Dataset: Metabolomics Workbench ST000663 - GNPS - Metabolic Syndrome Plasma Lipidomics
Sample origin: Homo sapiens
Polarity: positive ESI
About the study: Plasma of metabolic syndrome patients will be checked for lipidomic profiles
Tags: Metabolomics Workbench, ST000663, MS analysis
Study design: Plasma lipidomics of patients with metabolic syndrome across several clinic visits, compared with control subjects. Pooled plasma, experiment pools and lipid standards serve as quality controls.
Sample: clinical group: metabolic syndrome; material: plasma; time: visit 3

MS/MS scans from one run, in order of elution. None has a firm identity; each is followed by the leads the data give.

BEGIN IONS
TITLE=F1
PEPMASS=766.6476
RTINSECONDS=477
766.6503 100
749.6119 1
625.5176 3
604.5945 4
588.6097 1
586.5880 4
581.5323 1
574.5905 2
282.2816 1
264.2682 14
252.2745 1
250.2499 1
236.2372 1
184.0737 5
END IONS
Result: Losses from the precursor: C6H10O5 to 604.5945, C6H12O6 to 586.5880. No formula scored well. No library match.

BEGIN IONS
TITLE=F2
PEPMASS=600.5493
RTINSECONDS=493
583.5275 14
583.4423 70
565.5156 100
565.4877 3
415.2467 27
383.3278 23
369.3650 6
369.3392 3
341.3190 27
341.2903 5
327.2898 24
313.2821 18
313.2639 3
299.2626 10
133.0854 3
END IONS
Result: Best ion formula, uncertain: C36H74NO5+. This scan alone may not settle the call.

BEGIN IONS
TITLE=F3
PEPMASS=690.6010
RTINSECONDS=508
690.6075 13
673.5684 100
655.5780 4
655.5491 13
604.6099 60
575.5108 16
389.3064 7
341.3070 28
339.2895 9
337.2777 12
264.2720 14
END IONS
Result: Ion formula C43H80NO5+; adduct and structure open. This scan alone may not settle the call.
